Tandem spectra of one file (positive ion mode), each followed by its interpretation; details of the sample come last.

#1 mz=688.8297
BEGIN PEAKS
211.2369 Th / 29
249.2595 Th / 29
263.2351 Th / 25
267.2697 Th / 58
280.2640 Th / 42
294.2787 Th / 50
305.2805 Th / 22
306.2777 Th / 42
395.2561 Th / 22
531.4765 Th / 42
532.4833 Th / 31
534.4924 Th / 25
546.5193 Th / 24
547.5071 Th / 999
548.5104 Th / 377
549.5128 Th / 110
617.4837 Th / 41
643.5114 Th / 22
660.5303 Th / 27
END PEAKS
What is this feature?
Reads as inorganic or metal-containing ion. Retention time: 17.2 min.

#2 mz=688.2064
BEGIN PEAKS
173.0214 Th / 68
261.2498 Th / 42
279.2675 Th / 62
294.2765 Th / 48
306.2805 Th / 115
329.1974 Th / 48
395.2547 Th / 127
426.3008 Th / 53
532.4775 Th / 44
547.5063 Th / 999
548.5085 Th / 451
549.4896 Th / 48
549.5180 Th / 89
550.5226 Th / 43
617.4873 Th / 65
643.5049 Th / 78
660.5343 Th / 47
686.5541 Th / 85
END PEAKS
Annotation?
Ion formula probably C29H38NO18+. Much of the strong signal is not assigned to this ion. Retention time: 17.7 min.

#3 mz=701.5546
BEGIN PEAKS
263.2339 Th / 48 C13H31N2O3+
277.2155 Th / 82 C18H29O2+
279.2676 Th / 76 C19H35O+
280.2647 Th / 79 C18H34NO+
287.2753 Th / 52 C21H35+
304.3005 Th / 435 C21H38N+
305.3046 Th / 131
306.2789 Th / 61 C20H36NO+
334.3093 Th / 232 C22H40NO+
335.3146 Th / 83
542.5275 Th / 636 C37H68NO+
543.5330 Th / 216
544.5351 Th / 59
547.5063 Th / 66
558.5219 Th / 95 C37H68NO2+
559.5081 Th / 447
560.5374 Th / 999 C37H70NO2+
561.5317 Th / 452 C36H69N2O2+
562.5274 Th / 164
565.5350 Th / 60
640.5094 Th / 63 C37H71NO5P+ loss of C2H7NO
641.5130 Th / 65
683.5519 Th / 68 C39H76N2O5P+ loss of H2O
END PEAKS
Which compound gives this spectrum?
Tentatively the lipid PE-Cer 37:2;O2 (C39H77N2O6P, [M+H]+). Retention time: 18.5 min.

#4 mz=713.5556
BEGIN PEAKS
207.2102 Th / 73 C15H27+
245.2249 Th / 69 C18H29+
263.2372 Th / 86 C18H31O+
273.2578 Th / 43 C20H33+
285.2578 Th / 147 C21H33+
286.2613 Th / 72
302.2847 Th / 208 C21H36N+
304.2968 Th / 47
306.2802 Th / 44 C20H36NO+
337.2698 Th / 98
338.2782 Th / 50
346.3069 Th / 46
348.3243 Th / 213 C23H42NO+
349.3297 Th / 67
534.4665 Th / 84
535.4655 Th / 45
552.4756 Th / 137
553.4761 Th / 81 C34H66O3P+
554.5286 Th / 530 C38H68NO+
555.5300 Th / 180
556.5367 Th / 83
557.4896 Th / 72
570.4863 Th / 246 C37H64NO3+
571.4897 Th / 103
572.5385 Th / 999 C38H70NO2+
573.5411 Th / 392
574.5451 Th / 173
575.5008 Th / 444
575.5542 Th / 84
576.5046 Th / 84
586.5206 Th / 47 C38H68NO3+
588.5290 Th / 55
589.5275 Th / 54
618.4953 Th / 43
652.5030 Th / 59 C38H71NO5P+ loss of C2H7NO
695.5432 Th / 71 C40H76N2O5P+ loss of H2O
END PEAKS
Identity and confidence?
Likely formula C40H77N2O6P ([M+H]+, ion C40H78N2O6P+). Likely class: Organic phosphoric acids and derivatives. Retention time: 19.0 min.

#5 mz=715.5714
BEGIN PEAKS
270.2758 Th / 40
287.2751 Th / 63 C21H35+
294.2785 Th / 37
302.2842 Th / 32
304.2990 Th / 371 C21H38N+
305.3025 Th / 124
306.2796 Th / 40
348.3255 Th / 225 C23H42NO+
349.3303 Th / 69
494.4813 Th / 39
554.4933 Th / 54 C37H64NO2+
554.5259 Th / 53
556.5430 Th / 477 C38H70NO+
557.5463 Th / 265
558.5538 Th / 77
572.5007 Th / 141
572.5369 Th / 82
573.5078 Th / 37
573.5433 Th / 48
574.5071 Th / 56
574.5536 Th / 999 C38H72NO2+
575.5579 Th / 336
576.5637 Th / 96
654.5189 Th / 60 C38H73NO5P+ loss of C2H7NO
655.5247 Th / 34
697.5616 Th / 84 C40H78N2O5P+ loss of H2O
698.5615 Th / 39
END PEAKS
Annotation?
Tentatively the lipid PE-Cer 38:2;O2 (C40H79N2O6P, [M+H]+). Retention time: 20.4 min.

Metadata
Organism or sample type: Sorangium cellulosum
Acquired on: maXis 4G
Extract: culture extract
Strain: So ceGT47
Medium: P medium
Method: auto-MS2
Dataset: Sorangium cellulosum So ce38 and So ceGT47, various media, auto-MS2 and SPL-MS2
Tags: myxobacteria, Sorangium cellulosum, SPL-MS2
Accession: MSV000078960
